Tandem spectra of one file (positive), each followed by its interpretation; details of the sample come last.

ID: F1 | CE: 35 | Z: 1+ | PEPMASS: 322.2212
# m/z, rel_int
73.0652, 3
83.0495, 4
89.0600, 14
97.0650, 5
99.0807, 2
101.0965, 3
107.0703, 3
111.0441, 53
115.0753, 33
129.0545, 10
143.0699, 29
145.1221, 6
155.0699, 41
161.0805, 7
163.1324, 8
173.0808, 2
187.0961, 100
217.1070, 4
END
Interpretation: The ion is C15H32NO6+. tR 1.6 min.
Assigned peaks: 83.0495 C5H7O+ | 89.0600 C4H9O2+ | 97.0650 C6H9O+ | 111.0441 C6H7O2+ | 115.0753 C6H11O2+ | 129.0545 C6H9O3+ | 143.0699 C7H11O3+ | 145.1221 C8H17O2+ | 155.0699 C8H11O3+ | 161.0805 C7H13O4+ | 163.1324 C8H19O3+

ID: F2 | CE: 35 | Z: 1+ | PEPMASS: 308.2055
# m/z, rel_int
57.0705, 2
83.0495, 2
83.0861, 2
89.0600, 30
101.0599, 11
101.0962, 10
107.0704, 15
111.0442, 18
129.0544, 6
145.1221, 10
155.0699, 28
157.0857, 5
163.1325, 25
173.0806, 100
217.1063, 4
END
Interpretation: The ion is C14H30NO6+. tR 1.6 min.
Assigned peaks: 89.0600 C4H9O2+ | 101.0599 C5H9O2+ | 101.0962 C6H13O+ | 107.0704 C4H11O3+ | 111.0442 C6H7O2+ | 129.0544 C6H9O3+ | 145.1221 C8H17O2+ | 155.0699 C8H11O3+ | 157.0857 C8H13O3+ | 163.1325 C8H19O3+

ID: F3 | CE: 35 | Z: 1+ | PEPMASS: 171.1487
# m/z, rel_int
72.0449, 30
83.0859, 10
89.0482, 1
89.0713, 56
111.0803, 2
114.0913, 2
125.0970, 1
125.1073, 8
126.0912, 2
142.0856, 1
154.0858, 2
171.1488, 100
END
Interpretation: C9H19N2O+; most likely C9H18N2O as [M+H]+. No structure assigned. tR 1.9 min.
Assigned peaks: 72.0449 C3H6NO+ | 83.0859 C6H11+ | 89.0713 C3H9N2O+ | 125.1073 C7H13N2+ | 171.1488 C9H19N2O+ (precursor)
Possible structures for C9H18N2O [M+H]+ (probability): 3-Cyclohexyl-1,1-dimethylurea, CN(C)C(=O)NC1CCCCC1 0.27 | not listed 0.73

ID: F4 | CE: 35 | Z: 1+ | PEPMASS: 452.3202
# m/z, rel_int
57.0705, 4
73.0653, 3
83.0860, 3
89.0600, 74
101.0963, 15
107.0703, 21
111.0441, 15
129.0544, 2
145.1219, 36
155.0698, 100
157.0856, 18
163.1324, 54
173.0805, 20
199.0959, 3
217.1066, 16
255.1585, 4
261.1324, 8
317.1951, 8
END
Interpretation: Likely Bis[2-(2-butoxyethoxy)ethyl] hexandioate, CCCCOCCOCCOC(=O)CCCCC(=O)OCCOCCOCCCC (C22H42O8, [M+NH4]+). tR 2.5 min.
Assigned peaks: 57.0705 C4H9+ (piece *CCCC) | 89.0600 C4H9O2+ | 101.0963 C6H13O+ (piece *CCOCCCC) | 107.0703 C4H11O3+ | 111.0441 C6H7O2+ | 145.1219 C8H17O2+ (piece *CCOCCOCCCC) | 155.0698 C8H11O3+ | 157.0856 C8H13O3+ | 163.1324 C8H19O3+ (piece *OCCOCCOCCCC) | 173.0805 C8H13O4+ | 217.1066 C10H17O5+
Possible structures for C22H42O8 [M+NH4]+ (probability): Bis[2-(2-butoxyethoxy)ethyl] hexandioate, CCCCOCCOCCOC(=O)CCCCC(=O)OCCOCCOCCCC 0.71 | bis[2-(2-butoxyethoxy)ethyl] 2-propylpropanedioate, CCCCOCCOCCOC(=O)C(CCC)C(=O)OCCOCCOCCCC 0.03 | not listed 0.26

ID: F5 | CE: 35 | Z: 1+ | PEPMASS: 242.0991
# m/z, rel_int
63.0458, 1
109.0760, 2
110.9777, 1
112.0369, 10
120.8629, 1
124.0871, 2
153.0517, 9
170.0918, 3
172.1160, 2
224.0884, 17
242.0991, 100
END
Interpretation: Likely pantothenic acid, CC(C)(CO)C(O)C(=O)NCCC(=O)O (C9H17NO5, [M+Na]+). tR 3.0 min.
Assigned peaks: 112.0369 C3H7NNaO2+ | 153.0517 C6H10NaO3+ | 224.0884 C9H15NNaO4+ | 242.0991 C9H17NNaO5+ (precursor)
Possible structures for C9H17NO5 [M+Na]+ (probability): pantothenic acid, CC(C)(CO)C(O)C(=O)NCCC(=O)O 0.83 | not listed 0.17

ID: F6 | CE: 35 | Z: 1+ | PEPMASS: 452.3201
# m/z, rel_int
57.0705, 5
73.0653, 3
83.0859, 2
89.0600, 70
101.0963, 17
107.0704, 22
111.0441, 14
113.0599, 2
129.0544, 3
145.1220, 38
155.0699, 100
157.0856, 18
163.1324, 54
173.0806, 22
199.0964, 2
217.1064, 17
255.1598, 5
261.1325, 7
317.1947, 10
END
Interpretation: Likely Bis[2-(2-butoxyethoxy)ethyl] hexandioate, CCCCOCCOCCOC(=O)CCCCC(=O)OCCOCCOCCCC (C22H42O8, [M+NH4]+). tR 3.3 min.
Assigned peaks: 57.0705 C4H9+ (piece *CCCC) | 89.0600 C4H9O2+ | 101.0963 C6H13O+ (piece *CCOCCCC) | 107.0704 C4H11O3+ | 111.0441 C6H7O2+ | 145.1220 C8H17O2+ (piece *CCOCCOCCCC) | 155.0699 C8H11O3+ | 157.0856 C8H13O3+ | 163.1324 C8H19O3+ (piece *OCCOCCOCCCC) | 173.0806 C8H13O4+ | 217.1064 C10H17O5+
Possible structures for C22H42O8 [M+NH4]+ (probability): Bis[2-(2-butoxyethoxy)ethyl] hexandioate, CCCCOCCOCCOC(=O)CCCCC(=O)OCCOCCOCCCC 0.71 | bis[2-(2-butoxyethoxy)ethyl] 2-propylpropanedioate, CCCCOCCOCCOC(=O)C(CCC)C(=O)OCCOCCOCCCC 0.03 | not listed 0.26

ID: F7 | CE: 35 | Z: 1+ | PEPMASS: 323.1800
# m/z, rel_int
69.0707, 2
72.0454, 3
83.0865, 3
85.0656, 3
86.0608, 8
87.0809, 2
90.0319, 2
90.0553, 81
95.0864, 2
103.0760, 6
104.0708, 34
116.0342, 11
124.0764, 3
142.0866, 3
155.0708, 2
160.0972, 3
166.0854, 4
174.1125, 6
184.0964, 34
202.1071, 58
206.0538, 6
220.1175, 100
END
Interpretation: Ranked ion formulas (unconfirmed): C13H27N2O7+ (92% of fragment height). Small ions: 116.0342 C4H6NO3+, 104.0708 C4H10NO2+, 103.0760 C5H11O2+, 90.0553 C3H8NO2+, 86.0608 C4H8NO+. tR 3.4 min.

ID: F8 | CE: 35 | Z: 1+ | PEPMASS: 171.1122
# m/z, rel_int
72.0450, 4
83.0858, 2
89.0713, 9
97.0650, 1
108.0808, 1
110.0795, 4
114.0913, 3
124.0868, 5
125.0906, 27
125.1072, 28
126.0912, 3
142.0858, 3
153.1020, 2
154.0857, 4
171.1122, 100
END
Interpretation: C8H15N2O2+; most likely C8H14N2O2 as [M+H]+. No structure assigned. Class: Carboxylic acids and derivatives. tR 6.3 min.
Assigned peaks: 72.0450 C3H6NO+ | 83.0858 C6H11+ | 89.0713 C3H9N2O+ | 108.0808 C7H10N+ | 114.0913 C6H12NO+ | 125.1072 C7H13N2+ | 142.0858 C7H12NO2+ | 153.1020 C8H13N2O+ | 154.0857 C8H12NO2+ | 171.1122 C8H15N2O2+ (precursor)
Possible structures for C8H14N2O2 [M+H]+ (probability): 2-(2-cyanoethylamino)-3-methylbutanoic acid, CC(C)C(NCCC#N)C(=O)O 0.06 | 2-methyl-5-propan-2-yl-2,5-dihydropyrazine-3,6-diol, CC1N=C(O)C(C(C)C)N=C1O 0.04 | CC1=NCCCCC(C(=O)O)N1 0.04 | not listed 0.86

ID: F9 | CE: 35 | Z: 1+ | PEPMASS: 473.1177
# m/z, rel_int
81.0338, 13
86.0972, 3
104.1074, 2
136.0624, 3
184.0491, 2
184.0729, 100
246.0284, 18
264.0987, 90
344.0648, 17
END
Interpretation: C14H27N4O10P2+; most likely C14H26N4O10P2 as [M+H]+. No structure assigned. Class: Organooxygen compounds. tR 7.5 min.
Assigned peaks: 81.0338 C5H5O+
Possible structures for C14H26N4O10P2 [M+H]+ (probability): C[N+](C)(C)CCOP(=O)(O)OP(=O)([O-])OCC1OC(n2ccc(N)nc2=O)CC1O 0.31 | not listed 0.69

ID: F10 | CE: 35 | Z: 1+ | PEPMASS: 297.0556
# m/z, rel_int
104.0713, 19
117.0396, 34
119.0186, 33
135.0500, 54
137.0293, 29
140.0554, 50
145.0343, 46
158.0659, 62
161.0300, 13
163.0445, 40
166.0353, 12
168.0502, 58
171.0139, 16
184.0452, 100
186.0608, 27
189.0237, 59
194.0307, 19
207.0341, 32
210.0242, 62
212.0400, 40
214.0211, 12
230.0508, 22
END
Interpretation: No confident match or formula. tR 10.8 min.

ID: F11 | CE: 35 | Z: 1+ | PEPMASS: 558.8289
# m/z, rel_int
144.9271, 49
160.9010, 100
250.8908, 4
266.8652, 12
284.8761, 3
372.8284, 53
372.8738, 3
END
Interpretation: Likely inorganic or metal-containing ion. tR 18.7 min.

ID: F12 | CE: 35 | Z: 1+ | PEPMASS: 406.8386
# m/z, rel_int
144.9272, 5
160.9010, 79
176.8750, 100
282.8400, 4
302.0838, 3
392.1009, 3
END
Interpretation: Likely inorganic or metal-containing ion. tR 19.1 min.

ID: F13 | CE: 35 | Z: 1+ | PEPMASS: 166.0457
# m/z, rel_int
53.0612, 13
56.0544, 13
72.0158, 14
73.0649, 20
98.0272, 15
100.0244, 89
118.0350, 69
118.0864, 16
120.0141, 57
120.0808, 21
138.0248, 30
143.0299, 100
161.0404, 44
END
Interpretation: Reads as magnesium adduct ion (MgC5H8N3O2+). tR 19.5 min.

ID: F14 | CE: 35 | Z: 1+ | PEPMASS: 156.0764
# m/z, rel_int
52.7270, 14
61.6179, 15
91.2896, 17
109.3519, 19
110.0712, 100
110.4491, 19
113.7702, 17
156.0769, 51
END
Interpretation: The ion is C6H10N3O2+. This scan alone may not settle the call. The spectrum may be mixed. tR 22.6 min.

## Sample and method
Source: Mus musculus
Acquired on: Thermo Q Exactive Orbitrap
Material: fetal brain
Genotype: wild type dam
Health: normal pregnancy (euglycemic)
Treatment: 13C-glucose infusion of dam for 3 hours
Time: embryonic day 10
Study: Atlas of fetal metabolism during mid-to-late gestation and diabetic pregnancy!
